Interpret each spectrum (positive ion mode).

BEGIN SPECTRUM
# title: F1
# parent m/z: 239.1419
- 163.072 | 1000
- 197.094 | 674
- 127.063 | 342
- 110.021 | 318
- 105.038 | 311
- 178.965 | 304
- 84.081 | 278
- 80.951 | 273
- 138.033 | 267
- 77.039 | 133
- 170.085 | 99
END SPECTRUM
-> By mass alone: 77.039 C6H5+. No formula scored well. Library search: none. Retention time: 674 s.

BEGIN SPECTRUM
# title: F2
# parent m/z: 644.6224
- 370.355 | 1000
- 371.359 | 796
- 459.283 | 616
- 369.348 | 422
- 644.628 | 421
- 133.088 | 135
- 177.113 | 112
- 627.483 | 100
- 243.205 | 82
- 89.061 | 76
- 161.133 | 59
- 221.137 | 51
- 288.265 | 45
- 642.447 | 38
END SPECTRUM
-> By mass alone: 161.133 C12H17+, 89.061 C4H9O2+. No formula scored well. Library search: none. Retention time: 657 s.

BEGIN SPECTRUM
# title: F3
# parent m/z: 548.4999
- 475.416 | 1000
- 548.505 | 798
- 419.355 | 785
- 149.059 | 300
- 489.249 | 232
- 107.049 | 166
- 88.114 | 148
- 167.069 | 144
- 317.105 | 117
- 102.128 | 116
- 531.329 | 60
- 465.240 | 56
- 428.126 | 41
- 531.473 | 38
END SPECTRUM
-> By mass alone: 102.128 C6H16N+. Tentative formulas, best first: C35H66NO3+ (score 0.41, explains 41%). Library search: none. Retention time: 902 s.

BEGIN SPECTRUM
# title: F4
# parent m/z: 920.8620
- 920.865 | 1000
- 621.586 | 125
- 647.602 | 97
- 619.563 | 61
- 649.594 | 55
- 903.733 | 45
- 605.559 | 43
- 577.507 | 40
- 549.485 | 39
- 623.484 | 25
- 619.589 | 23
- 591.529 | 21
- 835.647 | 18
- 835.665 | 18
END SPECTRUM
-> The ion is C58H114NO6+. This scan alone may not settle the call. Retention time: 671 s.

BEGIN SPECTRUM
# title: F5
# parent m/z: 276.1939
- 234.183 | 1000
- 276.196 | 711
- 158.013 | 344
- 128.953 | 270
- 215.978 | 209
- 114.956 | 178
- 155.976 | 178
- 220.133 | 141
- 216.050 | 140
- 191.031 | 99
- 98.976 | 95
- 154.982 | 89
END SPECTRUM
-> Losses from the precursor: C2H2O to 234.183, C4H8 to 220.133. No formula scored well. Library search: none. Retention time: 797 s.

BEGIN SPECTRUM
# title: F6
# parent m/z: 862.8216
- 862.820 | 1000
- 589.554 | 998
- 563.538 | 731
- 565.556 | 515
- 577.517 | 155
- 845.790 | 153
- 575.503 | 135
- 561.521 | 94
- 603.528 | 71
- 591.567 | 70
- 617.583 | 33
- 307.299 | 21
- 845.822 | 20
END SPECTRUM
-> Ion formula probably C55H108NO5+. This ion alone may not settle the call. Retention time: 658 s.

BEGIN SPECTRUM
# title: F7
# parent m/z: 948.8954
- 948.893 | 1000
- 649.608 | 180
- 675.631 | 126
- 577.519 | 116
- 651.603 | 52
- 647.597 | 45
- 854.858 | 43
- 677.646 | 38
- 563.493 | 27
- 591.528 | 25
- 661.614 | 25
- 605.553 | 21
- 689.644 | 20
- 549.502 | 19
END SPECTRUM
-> The ion is C60H118NO6+. Retention time: 686 s.
Peaks: 948.893 C60H118NO6+ (precursor); 854.858 C54H112NO5+ loss of C6H6O; 689.644 C45H85O4+; 677.646 C44H85O4+; 675.631 C44H83O4+; 661.614 C43H81O4+; 647.597 C42H79O4+; 605.553 C39H73O4+; 577.519 C37H69O4+; 563.493 C35H65NO4+•

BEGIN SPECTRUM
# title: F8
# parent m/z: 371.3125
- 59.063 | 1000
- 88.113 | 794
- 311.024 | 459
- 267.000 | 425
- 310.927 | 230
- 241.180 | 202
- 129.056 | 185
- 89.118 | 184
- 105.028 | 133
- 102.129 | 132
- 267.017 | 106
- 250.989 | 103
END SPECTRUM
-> By mass alone: 129.056 C6H9O3+, 102.129 C6H16N+, 88.113 C5H14N+. No formula scored well. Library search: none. Retention time: 812 s.

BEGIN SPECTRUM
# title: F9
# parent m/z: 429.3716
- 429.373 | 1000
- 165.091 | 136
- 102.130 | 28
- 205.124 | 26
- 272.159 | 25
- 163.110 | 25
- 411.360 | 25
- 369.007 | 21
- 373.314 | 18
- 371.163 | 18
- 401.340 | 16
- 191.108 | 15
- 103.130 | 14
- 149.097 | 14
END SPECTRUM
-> The ion is C29H49O2+. Retention time: 722 s.

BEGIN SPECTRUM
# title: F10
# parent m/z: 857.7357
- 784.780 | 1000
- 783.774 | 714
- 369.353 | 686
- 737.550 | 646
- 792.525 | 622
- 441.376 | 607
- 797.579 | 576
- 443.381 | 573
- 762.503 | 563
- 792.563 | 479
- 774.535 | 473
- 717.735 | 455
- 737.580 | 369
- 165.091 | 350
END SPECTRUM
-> Ion formula probably C53H102KO5+. This ion alone may not settle the call. Retention time: 661 s.

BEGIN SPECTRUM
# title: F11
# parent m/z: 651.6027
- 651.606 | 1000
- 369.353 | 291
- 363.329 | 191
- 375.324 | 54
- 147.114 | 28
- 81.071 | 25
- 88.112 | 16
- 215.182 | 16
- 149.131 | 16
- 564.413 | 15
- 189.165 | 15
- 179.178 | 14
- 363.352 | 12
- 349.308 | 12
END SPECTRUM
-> By mass alone: 88.112 C5H14N+, 81.071 C6H9+. Tentative formulas, best first: C40H79N2O4+ (score 0.29, explains 53%). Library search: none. Retention time: 659 s.

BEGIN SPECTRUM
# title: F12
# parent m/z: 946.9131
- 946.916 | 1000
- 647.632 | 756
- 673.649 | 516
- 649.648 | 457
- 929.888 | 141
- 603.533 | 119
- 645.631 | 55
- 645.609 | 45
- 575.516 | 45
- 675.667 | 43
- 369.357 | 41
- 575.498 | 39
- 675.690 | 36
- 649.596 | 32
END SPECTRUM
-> Ion formula probably C61H120NO5+. This ion alone may not settle the call. Retention time: 707 s.
Peaks: 946.916 C61H120NO5+ (precursor); 929.888 C61H117O5+ loss of NH3; 675.667 C45H87O3+; 673.649 C45H85O3+; 649.648 C43H85O3+

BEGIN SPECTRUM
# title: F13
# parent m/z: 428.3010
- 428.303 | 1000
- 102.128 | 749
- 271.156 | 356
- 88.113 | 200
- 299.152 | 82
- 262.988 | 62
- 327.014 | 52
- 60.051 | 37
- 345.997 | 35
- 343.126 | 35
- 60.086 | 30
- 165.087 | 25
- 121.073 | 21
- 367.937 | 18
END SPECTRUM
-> By mass alone: 102.128 C6H16N+, 88.113 C5H14N+. Tentative formulas, best first: C23H42NO6+ (score 0.38, explains 52%). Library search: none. Retention time: 685 s.

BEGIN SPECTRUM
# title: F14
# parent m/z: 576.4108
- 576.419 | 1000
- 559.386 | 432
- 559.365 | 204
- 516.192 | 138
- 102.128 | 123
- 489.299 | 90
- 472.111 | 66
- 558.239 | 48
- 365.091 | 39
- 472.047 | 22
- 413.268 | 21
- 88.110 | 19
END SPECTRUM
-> Losses from the precursor: NH3 to 559.386. By mass alone: 102.128 C6H16N+. No formula scored well. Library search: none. Retention time: 782 s.

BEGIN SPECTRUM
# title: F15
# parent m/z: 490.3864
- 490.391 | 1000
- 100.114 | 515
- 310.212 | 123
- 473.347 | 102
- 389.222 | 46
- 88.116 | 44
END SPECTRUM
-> Ion formula probably C30H52NO4+. This scan alone may not settle the call. Retention time: 669 s.

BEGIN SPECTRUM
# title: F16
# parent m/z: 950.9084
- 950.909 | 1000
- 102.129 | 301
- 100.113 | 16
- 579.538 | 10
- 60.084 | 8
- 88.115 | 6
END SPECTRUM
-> Ion formula probably C60H120NO6+. This scan alone may not settle the call. Retention time: 653 s.

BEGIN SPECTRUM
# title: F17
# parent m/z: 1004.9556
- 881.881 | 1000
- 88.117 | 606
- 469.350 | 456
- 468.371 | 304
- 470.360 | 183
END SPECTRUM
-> Ion formula probably C64H126NO6+. Likely class: Glycerolipids. Retention time: 678 s.
Peaks: 468.371 C27H50NO5+

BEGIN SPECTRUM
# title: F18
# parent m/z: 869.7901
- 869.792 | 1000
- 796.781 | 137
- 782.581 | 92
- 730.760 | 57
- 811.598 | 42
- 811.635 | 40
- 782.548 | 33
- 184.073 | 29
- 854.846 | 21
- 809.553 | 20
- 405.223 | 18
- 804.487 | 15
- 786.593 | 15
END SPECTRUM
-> The ion is C55H106NaO5+. This ion alone may not settle the call. Retention time: 673 s.

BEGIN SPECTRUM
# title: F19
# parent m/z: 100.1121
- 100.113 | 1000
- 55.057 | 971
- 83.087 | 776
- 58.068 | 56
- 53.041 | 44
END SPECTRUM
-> The ion is C6H14N+. Retention time: 690 s.

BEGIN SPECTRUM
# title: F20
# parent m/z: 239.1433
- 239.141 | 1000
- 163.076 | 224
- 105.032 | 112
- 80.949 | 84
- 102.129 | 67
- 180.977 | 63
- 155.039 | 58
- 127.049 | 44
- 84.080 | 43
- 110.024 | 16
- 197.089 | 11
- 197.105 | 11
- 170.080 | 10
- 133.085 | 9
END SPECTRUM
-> No formula scored well. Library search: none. Retention time: 954 s.

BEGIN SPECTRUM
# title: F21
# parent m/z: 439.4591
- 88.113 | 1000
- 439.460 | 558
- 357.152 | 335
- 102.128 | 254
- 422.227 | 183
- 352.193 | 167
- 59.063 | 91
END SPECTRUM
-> By mass alone: 102.128 C6H16N+, 88.113 C5H14N+. No formula scored well. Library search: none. Retention time: 740 s.

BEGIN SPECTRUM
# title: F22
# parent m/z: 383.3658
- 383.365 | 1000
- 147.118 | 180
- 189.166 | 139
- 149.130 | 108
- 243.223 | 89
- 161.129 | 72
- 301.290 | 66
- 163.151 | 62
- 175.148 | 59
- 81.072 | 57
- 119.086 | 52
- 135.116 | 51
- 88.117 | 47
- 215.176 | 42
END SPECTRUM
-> By mass alone: 147.118 C11H15+, 119.086 C9H11+. No formula scored well. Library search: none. Retention time: 651 s.

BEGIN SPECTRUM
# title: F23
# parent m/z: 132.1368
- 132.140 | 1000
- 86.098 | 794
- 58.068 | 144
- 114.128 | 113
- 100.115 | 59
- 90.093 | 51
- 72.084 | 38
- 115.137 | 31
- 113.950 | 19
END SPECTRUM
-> By mass alone: 114.128 C7H16N+, 86.098 C5H12N+. Possible markers: 86.098 (leucine or isoleucine immonium). No formula scored well. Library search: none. Retention time: 674 s.

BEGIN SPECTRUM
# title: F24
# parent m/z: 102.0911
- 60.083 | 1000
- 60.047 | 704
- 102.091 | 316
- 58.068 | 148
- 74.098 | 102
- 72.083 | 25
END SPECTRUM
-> Ion formula probably C5H12NO+. Retention time: 785 s.

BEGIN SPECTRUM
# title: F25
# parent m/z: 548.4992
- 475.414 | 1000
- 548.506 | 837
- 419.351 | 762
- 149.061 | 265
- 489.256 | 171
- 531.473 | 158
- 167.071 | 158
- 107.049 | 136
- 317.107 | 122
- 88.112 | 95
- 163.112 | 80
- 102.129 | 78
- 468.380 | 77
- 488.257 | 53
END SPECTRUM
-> [M+NH4]+ of C35H62O3; probably Irganox 1076, CCCCCCCCCCCCCCCCCCOC(=O)CCc1cc(C(C)(C)C)c(O)c(C(C)(C)C)c1 or a near isomer. Likely class: Fatty Acyls. Retention time: 972 s.
Peaks: 548.506 C35H66NO3+ (precursor); 475.414 C31H55O3+ loss of C4H11N; 419.351 C27H47O3+ loss of C8H19N; 167.071 C9H11O3+; 163.112 C11H15O+; 149.061 C9H9O2+; 107.049 C7H7O+
Ranked candidates for C35H62O3 [M+NH4]+: Irganox 1076, CCCCCCCCCCCCCCCCCCOC(=O)CCc1cc(C(C)(C)C)c(O)c(C(C)(C)C)c1 38%; octadecyl 3-(2,3-ditert-butyl-4-hydroxyphenyl)propanoate, CCCCCCCCCCCCCCCCCCOC(=O)CCc1ccc(O)c(C(C)(C)C)c1C(C)(C)C 3%; none of these 59%

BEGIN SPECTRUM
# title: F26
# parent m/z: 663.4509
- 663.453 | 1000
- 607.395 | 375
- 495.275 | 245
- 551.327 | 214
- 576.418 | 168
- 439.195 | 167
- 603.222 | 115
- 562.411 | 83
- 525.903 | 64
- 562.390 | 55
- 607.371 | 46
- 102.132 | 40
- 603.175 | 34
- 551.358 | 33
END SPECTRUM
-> The ion is C42H64O4P+. This scan alone may not settle the call. Retention time: 832 s.

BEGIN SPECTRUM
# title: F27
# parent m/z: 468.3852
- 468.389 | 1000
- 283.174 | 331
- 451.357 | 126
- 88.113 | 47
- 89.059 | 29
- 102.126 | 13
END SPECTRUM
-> By mass alone: 89.059 C4H9O2+, 88.113 C5H14N+. No formula scored well. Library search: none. Retention time: 914 s.

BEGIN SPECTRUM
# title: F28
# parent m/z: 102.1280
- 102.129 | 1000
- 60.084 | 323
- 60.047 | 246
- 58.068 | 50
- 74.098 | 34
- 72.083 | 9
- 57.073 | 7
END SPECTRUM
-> Ion formula probably C6H16N+. Retention time: 687 s.

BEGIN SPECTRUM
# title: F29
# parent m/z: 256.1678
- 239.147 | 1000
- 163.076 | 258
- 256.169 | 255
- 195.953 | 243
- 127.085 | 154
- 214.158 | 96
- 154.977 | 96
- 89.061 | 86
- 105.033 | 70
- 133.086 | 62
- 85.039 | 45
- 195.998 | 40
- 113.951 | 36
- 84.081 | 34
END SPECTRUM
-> By mass alone: 133.086 C6H13O3+, 89.061 C4H9O2+. No formula scored well. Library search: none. Retention time: 826 s.

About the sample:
Run type: pooled QC
Method: QTOF positive mode
Title: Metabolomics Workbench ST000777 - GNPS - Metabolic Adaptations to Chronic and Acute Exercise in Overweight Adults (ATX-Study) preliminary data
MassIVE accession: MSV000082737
